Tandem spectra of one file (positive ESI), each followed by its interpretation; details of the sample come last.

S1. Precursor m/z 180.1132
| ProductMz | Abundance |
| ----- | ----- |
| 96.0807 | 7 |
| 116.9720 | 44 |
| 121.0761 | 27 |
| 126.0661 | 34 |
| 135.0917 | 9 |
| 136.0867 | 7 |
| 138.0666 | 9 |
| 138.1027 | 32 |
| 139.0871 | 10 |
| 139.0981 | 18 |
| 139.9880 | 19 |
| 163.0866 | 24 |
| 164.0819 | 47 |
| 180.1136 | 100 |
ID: Best ion formula, uncertain: C9H14N3O+. RT 6.1 min.
Peaks: 180.1136: C9H14N3O+ (precursor); 164.0819: C8H10N3O+ loss of CH4; 163.0866: C9H11N2O+ loss of NH3; 139.0871: C7H11N2O+ loss of C2H3N; 138.1027: C7H12N3+ loss of C2H2O; 138.0666: C6H8N3O+ loss of C3H6; 136.0867: C7H10N3+ loss of C2H4O; 135.0917: C8H11N2+ loss of CH3NO; 126.0661: C5H8N3O+ loss of C4H6; 121.0761: C7H9N2+ loss of C2H5NO; 96.0807: C6H10N+ loss of C3H4N2O

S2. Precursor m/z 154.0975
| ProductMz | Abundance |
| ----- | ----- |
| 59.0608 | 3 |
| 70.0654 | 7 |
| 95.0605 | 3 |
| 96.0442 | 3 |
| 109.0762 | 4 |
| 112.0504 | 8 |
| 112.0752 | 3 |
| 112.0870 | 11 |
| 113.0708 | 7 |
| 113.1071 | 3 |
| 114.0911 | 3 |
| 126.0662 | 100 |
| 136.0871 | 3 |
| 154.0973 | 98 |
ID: Likely formula C7H11N3O ([M+H]+, ion C7H12N3O+). RT 6.1 min.
Peaks: 154.0973: C7H12N3O+ (precursor); 126.0662: C5H8N3O+ loss of C2H4; 113.0708: C5H9N2O+ loss of C2H3N; 112.0870: C5H10N3+ loss of C2H2O; 112.0504: C4H6N3O+ loss of C3H6; 70.0654: C4H8N+ loss of C3H4N2O
Chance of each structure for C7H11N3O [M+H]+: N-Acetylhistamine, CC(=O)NCCc1c[nH]cn1, p=22%; none of these, p=78%

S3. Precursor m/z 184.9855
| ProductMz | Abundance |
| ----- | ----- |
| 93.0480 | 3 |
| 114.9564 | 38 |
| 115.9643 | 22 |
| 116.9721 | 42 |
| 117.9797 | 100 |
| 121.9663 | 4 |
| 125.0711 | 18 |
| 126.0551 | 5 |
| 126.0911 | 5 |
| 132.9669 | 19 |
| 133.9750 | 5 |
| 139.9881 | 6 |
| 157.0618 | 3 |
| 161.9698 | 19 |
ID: Reads as inorganic or metal-containing ion. RT 6.1 min.

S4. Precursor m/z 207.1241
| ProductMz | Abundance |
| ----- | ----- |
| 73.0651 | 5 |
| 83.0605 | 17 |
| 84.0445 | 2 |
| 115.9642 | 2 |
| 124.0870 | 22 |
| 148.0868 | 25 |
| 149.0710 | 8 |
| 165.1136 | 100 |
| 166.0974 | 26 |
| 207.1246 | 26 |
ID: Likely formula C10H14N4O ([M+H]+, ion C10H15N4O+). RT 6.1 min.
Peaks: 207.1246: C10H15N4O+ (precursor); 166.0974: C8H12N3O+ loss of C2H3N; 165.1136: C8H13N4+ loss of C2H2O; 149.0710: C8H9N2O+ loss of C2H6N2; 148.0868: C8H10N3+ loss of C2H5NO; 124.0870: C6H10N3+ loss of C4H5NO; 83.0605: C4H7N2+; 73.0651: C4H9O+

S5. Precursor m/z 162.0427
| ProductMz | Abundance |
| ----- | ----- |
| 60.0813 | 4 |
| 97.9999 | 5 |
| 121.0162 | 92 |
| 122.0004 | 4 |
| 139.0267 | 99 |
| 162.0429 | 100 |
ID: Likely calcium adduct ion: CaC2H10N4O2+. RT 6.1 min.

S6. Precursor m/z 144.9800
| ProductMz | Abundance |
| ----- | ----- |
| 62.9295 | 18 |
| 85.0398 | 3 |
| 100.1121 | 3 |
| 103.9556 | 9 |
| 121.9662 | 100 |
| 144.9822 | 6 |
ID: Reads as inorganic or metal-containing ion. A better scan would help confirm this. RT 6.1 min.

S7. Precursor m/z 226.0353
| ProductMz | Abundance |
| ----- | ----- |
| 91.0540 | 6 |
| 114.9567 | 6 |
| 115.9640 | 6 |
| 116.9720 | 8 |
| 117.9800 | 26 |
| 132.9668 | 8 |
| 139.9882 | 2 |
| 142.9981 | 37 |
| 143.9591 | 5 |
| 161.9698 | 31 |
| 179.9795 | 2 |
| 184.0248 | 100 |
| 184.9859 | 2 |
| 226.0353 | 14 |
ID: Reads as inorganic or metal-containing ion. A better scan would help confirm this. RT 6.1 min.

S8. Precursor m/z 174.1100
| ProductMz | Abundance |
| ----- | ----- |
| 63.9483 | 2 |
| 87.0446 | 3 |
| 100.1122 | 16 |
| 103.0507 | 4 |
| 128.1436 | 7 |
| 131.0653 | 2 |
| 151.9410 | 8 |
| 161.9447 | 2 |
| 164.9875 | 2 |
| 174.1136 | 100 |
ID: No confident formula. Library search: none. RT 6.1 min.

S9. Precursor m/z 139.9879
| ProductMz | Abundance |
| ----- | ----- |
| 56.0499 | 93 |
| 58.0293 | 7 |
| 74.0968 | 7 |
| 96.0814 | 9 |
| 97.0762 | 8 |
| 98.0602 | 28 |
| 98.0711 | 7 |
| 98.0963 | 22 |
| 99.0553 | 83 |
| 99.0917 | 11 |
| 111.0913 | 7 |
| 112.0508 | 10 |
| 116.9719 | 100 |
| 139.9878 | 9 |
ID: Reads as inorganic or metal-containing ion. A better scan would help confirm this. RT 6.2 min.

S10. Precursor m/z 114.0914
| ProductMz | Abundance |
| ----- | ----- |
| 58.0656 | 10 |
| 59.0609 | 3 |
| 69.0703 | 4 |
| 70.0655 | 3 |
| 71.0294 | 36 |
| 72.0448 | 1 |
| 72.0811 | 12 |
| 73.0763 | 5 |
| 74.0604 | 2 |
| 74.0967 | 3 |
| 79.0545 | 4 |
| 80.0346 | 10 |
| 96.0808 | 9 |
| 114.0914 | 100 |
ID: Best ion formula, uncertain: C6H12NO+. RT 6.2 min.

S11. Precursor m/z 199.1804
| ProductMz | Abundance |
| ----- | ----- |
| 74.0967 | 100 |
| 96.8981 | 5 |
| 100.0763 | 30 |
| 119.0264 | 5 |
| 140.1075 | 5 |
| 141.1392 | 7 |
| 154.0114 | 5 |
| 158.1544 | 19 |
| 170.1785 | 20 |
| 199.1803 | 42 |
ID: Likely formula C11H22N2O ([M+H]+, ion C11H23N2O+). RT 6.2 min.
Peaks: 199.1803: C11H23N2O+ (precursor); 158.1544: C9H20NO+ loss of C2H3N; 141.1392: C8H17N2+ loss of C3H6O; 140.1075: C8H14NO+ loss of C3H9N; 100.0763: C5H10NO+ loss of C6H13N; 74.0967: C4H12N+
Chance of each structure for C11H22N2O [M+H]+: 3-cyclohexyl-1,1-diethylurea, CCN(CC)C(=O)NC1CCCCC1, p=36%; none of these, p=64%

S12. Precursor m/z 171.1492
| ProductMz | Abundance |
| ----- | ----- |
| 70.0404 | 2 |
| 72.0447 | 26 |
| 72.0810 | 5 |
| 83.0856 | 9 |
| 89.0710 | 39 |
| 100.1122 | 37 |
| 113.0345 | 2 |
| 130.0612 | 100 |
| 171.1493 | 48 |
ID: Likely formula C9H18N2O ([M+H]+, ion C9H19N2O+). RT 6.2 min.
Peaks: 171.1493: C9H19N2O+ (precursor); 100.1122: C6H14N+ loss of C3H5NO; 89.0710: C3H9N2O+ loss of C6H10; 83.0856: C6H11+ loss of C3H8N2O; 72.0810: C4H10N+ loss of C5H9NO; 72.0447: C3H6NO+ loss of C6H13N

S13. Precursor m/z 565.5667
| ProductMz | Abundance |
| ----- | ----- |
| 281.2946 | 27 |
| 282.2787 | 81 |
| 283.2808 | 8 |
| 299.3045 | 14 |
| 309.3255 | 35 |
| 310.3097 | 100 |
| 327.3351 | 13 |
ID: [M+H]+ of C36H72N2O2; probably N-[2-(hexadecanoylamino)ethyl]octadecanamide, CCCCCCCCCCCCCCCCCC(=O)NCCNC(=O)CCCCCCCCCCCCCCC or a near isomer. Likely class: Fatty Acyls. RT 6.2 min.
Peaks: 310.3097: C20H40NO+; 309.3255: C20H41N2+; 299.3045: C18H39N2O+; 282.2787: C18H36NO+; 281.2946: C18H37N2+
Chance of each structure for C36H72N2O2 [M+H]+: N-[2-(hexadecanoylamino)ethyl]octadecanamide, CCCCCCCCCCCCCCCCCC(=O)NCCNC(=O)CCCCCCCCCCCCCCC, p=73%; none of these, p=27%

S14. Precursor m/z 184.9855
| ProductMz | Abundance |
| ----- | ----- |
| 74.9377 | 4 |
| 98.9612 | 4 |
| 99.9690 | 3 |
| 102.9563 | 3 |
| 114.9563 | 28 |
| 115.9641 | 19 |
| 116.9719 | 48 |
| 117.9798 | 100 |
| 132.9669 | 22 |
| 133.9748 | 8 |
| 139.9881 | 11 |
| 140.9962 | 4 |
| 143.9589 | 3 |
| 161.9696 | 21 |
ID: Reads as inorganic or metal-containing ion. RT 6.3 min.

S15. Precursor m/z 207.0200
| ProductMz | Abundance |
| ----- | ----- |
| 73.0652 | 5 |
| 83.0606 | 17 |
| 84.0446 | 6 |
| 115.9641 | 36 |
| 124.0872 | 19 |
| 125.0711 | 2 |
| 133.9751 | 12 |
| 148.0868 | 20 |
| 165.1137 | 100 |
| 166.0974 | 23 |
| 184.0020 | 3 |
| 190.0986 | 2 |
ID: No confident formula. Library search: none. RT 6.3 min.

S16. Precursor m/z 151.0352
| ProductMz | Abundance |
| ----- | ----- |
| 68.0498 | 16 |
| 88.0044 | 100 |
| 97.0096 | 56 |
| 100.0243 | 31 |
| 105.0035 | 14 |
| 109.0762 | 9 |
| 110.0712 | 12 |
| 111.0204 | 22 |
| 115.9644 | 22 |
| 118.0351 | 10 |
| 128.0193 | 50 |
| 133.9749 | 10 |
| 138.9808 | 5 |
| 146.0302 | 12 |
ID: Likely magnesium adduct ion: MgC5H7N2O2+. A better scan would help confirm this. RT 6.3 min.

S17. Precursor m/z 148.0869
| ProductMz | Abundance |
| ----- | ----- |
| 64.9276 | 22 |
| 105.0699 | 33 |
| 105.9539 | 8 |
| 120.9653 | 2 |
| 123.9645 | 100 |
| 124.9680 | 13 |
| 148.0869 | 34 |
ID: The ion is C8H10N3+. A better scan would help confirm this. Much of the strong signal is not assigned to this ion. RT 6.3 min.

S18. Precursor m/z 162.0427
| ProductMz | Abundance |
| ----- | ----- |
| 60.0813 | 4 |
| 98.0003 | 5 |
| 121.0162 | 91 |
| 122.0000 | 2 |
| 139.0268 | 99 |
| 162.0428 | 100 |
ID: Likely calcium adduct ion: CaC2H10N4O2+. RT 6.3 min.

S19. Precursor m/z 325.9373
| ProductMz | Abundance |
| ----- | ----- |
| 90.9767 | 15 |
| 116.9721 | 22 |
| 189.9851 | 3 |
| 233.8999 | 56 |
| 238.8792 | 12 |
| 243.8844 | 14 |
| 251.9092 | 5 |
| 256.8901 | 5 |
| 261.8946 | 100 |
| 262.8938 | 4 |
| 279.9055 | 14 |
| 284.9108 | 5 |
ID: Reads as inorganic or metal-containing ion. RT 6.3 min.

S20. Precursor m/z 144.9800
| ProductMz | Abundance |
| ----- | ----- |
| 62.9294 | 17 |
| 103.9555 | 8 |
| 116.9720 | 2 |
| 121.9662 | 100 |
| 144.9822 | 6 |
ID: Reads as inorganic or metal-containing ion. A better scan would help confirm this. RT 6.3 min.

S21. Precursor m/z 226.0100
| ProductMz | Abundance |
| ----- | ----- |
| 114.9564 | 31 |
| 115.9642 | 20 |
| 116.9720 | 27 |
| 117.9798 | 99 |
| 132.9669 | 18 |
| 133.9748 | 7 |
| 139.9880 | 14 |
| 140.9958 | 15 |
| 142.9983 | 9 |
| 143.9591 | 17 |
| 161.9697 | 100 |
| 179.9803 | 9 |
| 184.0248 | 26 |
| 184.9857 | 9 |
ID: Reads as inorganic or metal-containing ion. RT 6.3 min.

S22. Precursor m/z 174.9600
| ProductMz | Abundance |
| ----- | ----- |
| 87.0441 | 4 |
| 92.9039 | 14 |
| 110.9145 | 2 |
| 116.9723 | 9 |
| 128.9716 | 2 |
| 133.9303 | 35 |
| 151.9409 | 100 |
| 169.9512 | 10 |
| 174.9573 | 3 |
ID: Reads as inorganic or metal-containing ion. RT 6.3 min.

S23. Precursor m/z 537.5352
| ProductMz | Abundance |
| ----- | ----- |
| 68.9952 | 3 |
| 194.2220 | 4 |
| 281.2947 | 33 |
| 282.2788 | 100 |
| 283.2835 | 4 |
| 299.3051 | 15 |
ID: Tentatively N-[2-(hexadecanoylamino)ethyl]hexadecanamide, CCCCCCCCCCCCCCCC(=O)NCCNC(=O)CCCCCCCCCCCCCCC or a related isomer (C34H68N2O2, [M+H]+). Likely class: Fatty Acyls. RT 6.3 min.
Peaks: 299.3051: C18H39N2O+; 282.2788: C18H36NO+; 281.2947: C18H37N2+
Chance of each structure for C34H68N2O2 [M+H]+: N-[2-(hexadecanoylamino)ethyl]hexadecanamide, CCCCCCCCCCCCCCCC(=O)NCCNC(=O)CCCCCCCCCCCCCCC, p=68%; none of these, p=32%

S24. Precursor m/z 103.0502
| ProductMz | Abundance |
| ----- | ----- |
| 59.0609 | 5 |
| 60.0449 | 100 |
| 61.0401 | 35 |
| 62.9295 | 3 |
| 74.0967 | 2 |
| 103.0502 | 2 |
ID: [M+H]+ of C3H6N2O2, probably Acetylurea, CC(=O)NC(N)=O. RT 6.4 min.
Peaks: 103.0502: C3H7N2O2+ (precursor); 60.0449: C2H6NO+ loss of HNCO; 59.0609: C2H7N2+ loss of CO2
Chance of each structure for C3H6N2O2 [M+H]+: Acetylurea, CC(=O)NC(N)=O, p=80%; none of these, p=20%

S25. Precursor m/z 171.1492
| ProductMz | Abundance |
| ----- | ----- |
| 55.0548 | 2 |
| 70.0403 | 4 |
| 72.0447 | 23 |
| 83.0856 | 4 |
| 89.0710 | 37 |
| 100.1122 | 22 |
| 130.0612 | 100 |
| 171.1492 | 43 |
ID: Likely formula C9H18N2O ([M+H]+, ion C9H19N2O+). RT 6.4 min.

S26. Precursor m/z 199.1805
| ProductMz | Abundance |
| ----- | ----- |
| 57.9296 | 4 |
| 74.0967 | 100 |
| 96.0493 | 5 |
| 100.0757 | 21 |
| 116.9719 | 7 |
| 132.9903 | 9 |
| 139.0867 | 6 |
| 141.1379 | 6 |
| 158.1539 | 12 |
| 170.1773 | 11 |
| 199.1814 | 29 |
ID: Likely formula C11H22N2O ([M+H]+, ion C11H23N2O+). RT 6.4 min.
Peaks: 199.1814: C11H23N2O+ (precursor); 158.1539: C9H20NO+ loss of C2H3N; 141.1379: C8H17N2+ loss of C3H6O; 100.0757: C5H10NO+ loss of C6H13N; 74.0967: C4H12N+
Chance of each structure for C11H22N2O [M+H]+: 3-cyclohexyl-1,1-diethylurea, CCN(CC)C(=O)NC1CCCCC1, p=36%; none of these, p=64%

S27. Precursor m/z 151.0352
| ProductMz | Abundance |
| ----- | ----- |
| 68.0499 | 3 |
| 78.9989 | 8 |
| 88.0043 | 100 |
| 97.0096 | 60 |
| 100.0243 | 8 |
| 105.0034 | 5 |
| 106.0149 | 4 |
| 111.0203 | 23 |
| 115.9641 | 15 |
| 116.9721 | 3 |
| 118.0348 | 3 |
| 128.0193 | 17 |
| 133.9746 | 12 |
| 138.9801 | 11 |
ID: Likely magnesium adduct ion: MgC5H7N2O2+. A better scan would help confirm this. RT 6.4 min.

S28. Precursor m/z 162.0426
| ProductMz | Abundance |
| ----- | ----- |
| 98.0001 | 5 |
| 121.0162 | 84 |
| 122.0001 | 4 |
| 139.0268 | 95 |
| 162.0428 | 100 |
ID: Likely calcium adduct ion: CaC2H10N4O2+. RT 6.4 min.

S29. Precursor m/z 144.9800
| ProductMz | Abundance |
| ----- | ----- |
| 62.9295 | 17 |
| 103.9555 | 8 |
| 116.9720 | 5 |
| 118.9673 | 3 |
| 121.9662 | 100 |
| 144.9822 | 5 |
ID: Reads as inorganic or metal-containing ion. A better scan would help confirm this. RT 6.5 min.

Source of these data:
Source given for the study: environmental samples
Instrument: Q Exactive
Preparation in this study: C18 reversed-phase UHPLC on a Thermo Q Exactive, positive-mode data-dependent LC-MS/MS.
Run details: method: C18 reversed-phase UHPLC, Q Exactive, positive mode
Study: EMP 500 Metabolomics
Keywords: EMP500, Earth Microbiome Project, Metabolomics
